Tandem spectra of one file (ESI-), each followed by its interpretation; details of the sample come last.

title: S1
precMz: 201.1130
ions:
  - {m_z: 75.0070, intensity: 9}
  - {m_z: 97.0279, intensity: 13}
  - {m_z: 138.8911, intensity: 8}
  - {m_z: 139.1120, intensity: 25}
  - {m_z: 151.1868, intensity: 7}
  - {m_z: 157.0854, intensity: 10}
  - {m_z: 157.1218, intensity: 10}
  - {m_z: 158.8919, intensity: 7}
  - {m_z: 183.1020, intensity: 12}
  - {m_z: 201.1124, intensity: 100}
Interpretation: Tentatively Sebacic acid, O=C(O)CCCCCCCCC(=O)O (C10H18O4, [M-H]-). Retention time: 1244 s. Collision energy 25.

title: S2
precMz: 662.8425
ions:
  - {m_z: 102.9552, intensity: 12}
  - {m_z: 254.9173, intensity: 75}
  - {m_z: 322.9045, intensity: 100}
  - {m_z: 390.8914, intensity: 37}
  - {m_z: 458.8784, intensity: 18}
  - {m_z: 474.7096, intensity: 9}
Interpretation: Reads as inorganic or metal-containing ion. Retention time: 1245 s. Collision energy 25.

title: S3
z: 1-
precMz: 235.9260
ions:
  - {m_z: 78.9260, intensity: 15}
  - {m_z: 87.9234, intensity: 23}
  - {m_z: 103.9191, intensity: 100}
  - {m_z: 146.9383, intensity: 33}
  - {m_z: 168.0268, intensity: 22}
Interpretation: Reads as inorganic or metal-containing ion. Retention time: 1245 s. Collision energy 25.

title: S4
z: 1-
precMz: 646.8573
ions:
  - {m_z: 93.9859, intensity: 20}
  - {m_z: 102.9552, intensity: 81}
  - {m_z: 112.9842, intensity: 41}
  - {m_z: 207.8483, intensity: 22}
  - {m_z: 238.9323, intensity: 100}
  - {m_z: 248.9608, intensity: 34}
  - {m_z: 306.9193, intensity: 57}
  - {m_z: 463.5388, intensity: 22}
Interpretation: Reads as inorganic or metal-containing ion. Retention time: 1245 s. Collision energy 25.

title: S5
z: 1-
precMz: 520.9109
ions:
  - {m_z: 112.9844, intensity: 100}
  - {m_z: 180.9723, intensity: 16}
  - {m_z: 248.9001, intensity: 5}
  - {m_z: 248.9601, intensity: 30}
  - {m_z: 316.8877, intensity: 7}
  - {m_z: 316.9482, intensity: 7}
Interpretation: Reads as inorganic or metal-containing ion. Retention time: 1246 s. Collision energy 25.

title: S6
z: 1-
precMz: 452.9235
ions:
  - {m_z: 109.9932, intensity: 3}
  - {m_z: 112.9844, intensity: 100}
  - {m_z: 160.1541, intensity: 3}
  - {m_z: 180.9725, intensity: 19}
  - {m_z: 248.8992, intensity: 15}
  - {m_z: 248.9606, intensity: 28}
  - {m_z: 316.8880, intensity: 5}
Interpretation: Reads as inorganic or metal-containing ion. Retention time: 1246 s. Collision energy 25.

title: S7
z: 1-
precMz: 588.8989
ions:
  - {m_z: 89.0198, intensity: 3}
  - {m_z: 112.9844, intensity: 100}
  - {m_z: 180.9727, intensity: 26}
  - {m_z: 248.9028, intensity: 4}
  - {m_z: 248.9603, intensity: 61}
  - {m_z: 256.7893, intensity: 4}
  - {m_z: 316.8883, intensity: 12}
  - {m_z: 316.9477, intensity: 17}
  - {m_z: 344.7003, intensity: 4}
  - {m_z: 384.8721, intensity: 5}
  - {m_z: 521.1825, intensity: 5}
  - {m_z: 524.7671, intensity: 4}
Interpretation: Reads as inorganic or metal-containing ion. Retention time: 1246 s. Collision energy 25.

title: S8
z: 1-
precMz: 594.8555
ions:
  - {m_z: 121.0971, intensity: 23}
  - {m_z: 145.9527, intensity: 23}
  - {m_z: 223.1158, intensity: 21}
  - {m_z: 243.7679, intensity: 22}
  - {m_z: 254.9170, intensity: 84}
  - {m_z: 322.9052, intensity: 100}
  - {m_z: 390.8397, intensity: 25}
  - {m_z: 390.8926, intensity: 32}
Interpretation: Reads as inorganic or metal-containing ion. Retention time: 1247 s. Collision energy 25.

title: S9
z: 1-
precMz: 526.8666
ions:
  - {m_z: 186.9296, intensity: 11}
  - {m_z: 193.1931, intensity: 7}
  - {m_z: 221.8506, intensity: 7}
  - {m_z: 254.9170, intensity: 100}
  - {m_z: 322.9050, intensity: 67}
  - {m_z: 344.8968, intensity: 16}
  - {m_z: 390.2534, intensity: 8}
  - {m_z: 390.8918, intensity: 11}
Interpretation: Reads as inorganic or metal-containing ion. Retention time: 1247 s. Collision energy 25.

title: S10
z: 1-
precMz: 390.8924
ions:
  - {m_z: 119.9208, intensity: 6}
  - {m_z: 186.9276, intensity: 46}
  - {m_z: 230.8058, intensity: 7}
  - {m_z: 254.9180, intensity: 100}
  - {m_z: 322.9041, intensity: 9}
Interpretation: Reads as inorganic or metal-containing ion. Retention time: 1247 s. Collision energy 25.

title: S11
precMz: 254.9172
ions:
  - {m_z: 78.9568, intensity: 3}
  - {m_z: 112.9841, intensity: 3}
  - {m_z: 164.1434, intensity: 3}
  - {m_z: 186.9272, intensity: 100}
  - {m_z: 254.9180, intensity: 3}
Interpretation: Reads as inorganic or metal-containing ion. The spectrum may be mixed. Retention time: 1247 s. Collision energy 25.

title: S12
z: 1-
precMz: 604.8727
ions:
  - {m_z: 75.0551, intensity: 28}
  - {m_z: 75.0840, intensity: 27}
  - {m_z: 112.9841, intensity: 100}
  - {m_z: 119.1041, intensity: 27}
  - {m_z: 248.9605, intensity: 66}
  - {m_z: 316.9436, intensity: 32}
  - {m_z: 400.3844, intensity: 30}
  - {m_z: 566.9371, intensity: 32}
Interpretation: Reads as inorganic or metal-containing ion. This scan alone may not settle the call. Retention time: 1247 s. Collision energy 25.

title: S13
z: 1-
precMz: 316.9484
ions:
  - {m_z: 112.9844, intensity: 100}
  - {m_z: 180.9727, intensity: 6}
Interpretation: Reads as inorganic or metal-containing ion. Retention time: 1248 s. Collision energy 25.

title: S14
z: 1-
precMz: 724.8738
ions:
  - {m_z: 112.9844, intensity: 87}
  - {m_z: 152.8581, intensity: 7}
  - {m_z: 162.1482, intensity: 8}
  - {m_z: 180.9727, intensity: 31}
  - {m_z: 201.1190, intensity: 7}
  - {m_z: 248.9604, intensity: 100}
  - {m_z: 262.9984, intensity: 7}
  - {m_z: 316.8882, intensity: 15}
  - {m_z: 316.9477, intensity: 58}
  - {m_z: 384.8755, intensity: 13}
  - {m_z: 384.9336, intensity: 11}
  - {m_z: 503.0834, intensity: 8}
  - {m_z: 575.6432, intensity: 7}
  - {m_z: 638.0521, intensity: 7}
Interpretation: Probably not a sample metabolite as such: salt cluster ion, C11H7O18F6Na8-. Retention time: 1248 s. Collision energy 25.

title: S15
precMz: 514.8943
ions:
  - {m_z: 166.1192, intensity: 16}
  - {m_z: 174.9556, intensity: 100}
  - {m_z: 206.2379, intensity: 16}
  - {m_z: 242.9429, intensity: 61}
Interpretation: Reads as inorganic or metal-containing ion. Retention time: 1248 s. Collision energy 25.

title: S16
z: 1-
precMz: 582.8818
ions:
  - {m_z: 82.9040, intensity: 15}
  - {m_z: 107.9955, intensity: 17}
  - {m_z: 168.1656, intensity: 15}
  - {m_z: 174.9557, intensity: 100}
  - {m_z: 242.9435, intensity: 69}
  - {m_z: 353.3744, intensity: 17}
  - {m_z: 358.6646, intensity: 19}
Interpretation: Reads as inorganic or metal-containing ion. Retention time: 1248 s. Collision energy 25.

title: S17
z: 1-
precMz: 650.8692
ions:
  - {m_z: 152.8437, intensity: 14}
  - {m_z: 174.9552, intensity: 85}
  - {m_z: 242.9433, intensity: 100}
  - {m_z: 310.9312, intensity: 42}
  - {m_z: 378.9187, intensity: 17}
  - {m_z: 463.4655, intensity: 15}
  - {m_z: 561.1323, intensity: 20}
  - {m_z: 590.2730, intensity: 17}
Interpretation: Reads as inorganic or metal-containing ion. This scan alone may not settle the call. Retention time: 1248 s. Collision energy 25.

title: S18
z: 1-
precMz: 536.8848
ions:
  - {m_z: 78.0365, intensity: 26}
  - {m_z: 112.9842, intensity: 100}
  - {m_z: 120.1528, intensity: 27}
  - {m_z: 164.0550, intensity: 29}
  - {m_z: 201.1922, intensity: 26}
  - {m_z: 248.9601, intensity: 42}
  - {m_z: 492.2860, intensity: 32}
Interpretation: Reads as inorganic or metal-containing ion. This scan alone may not settle the call. Retention time: 1249 s. Collision energy 25.

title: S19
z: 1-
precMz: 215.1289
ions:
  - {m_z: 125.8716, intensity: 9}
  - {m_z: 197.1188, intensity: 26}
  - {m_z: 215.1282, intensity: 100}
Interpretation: Ion C11H19O4-, likely [M-H]- of C11H20O4; structure open. This scan alone may not settle the call. Retention time: 1249 s. Collision energy 25.
Peak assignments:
- 197.1188 C11H17O3-
- 215.1282 C11H19O4- (precursor)
Ranked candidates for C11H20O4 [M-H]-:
- 37% Undecanedioic acid, O=C(O)CCCCCCCCCC(=O)O
- 63% other

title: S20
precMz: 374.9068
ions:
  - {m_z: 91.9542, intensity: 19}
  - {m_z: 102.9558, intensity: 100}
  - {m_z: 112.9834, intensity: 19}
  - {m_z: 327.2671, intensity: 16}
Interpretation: Reads as inorganic or metal-containing ion. Retention time: 1249 s. Collision energy 25.

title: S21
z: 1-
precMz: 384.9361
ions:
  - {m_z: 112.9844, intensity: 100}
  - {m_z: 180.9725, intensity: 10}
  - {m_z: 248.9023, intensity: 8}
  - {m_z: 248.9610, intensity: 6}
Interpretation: Probably not a sample metabolite as such: salt cluster ion, C6O6F9Na2-. Retention time: 1249 s. Collision energy 25.

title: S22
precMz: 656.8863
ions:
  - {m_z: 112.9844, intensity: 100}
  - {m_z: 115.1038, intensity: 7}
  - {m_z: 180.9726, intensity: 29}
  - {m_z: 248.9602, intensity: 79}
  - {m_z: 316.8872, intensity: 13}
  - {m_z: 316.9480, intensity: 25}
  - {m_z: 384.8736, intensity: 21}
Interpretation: Reads as inorganic or metal-containing ion. Retention time: 1250 s. Collision energy 25.

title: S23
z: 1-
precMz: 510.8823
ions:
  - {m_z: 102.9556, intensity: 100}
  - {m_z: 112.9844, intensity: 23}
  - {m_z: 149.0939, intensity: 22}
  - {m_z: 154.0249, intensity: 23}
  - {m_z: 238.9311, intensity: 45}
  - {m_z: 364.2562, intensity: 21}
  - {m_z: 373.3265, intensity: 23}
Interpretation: Reads as inorganic or metal-containing ion. This scan alone may not settle the call. Retention time: 1250 s. Collision energy 25.

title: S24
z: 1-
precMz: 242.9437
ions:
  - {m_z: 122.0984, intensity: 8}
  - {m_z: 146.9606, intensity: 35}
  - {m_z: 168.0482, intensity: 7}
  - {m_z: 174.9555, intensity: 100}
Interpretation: Reads as inorganic or metal-containing ion. This scan alone may not settle the call. The spectrum may be mixed. Retention time: 1250 s. Collision energy 25.

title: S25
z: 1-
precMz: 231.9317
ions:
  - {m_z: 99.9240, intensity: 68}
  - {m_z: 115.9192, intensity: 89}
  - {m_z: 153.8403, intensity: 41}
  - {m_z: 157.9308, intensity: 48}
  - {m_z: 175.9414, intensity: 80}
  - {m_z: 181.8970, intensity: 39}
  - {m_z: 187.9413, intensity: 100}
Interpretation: Reads as inorganic or metal-containing ion. Retention time: 1250 s. Collision energy 25.

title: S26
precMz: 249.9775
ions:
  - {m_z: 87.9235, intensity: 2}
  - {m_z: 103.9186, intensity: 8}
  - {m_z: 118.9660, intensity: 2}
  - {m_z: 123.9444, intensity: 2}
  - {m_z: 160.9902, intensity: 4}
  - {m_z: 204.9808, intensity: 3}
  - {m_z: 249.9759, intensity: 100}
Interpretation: Reads as inorganic or metal-containing ion. Retention time: 1251 s. Collision energy 25.

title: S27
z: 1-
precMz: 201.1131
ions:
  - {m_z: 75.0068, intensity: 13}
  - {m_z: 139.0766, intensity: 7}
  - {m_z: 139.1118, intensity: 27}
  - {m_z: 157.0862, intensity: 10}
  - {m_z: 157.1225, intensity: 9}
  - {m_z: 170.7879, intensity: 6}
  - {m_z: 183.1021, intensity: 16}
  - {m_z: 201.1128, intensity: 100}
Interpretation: Tentatively Sebacic acid, O=C(O)CCCCCCCCC(=O)O (C10H18O4, [M-H]-). Retention time: 1251 s. Collision energy 25.

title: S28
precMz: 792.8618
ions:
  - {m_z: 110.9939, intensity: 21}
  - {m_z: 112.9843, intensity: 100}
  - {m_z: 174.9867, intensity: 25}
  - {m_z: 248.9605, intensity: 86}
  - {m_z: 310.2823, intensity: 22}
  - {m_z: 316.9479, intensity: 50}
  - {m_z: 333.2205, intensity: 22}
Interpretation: Probably not a sample metabolite as such: salt cluster ion, C12H8O20F6Na9-. Retention time: 1252 s. Collision energy 25.

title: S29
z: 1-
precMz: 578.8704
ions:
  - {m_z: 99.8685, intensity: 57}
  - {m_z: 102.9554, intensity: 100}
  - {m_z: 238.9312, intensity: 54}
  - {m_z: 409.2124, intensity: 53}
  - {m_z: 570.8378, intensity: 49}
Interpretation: Reads as inorganic or metal-containing ion. Retention time: 1252 s. Collision energy 25.

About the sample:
Source: Homo sapiens
Instrument: Thermo Q Exactive Orbitrap
Run details: a blank or control run
Material: renal cancer cells
Strain: RCC4
Genotype: control shRNA (shNC)
Extract: methanol-chloroform lipid extraction
Method: negative ion mode
Medium: DMEM with 10% fetal bovine serum
Study: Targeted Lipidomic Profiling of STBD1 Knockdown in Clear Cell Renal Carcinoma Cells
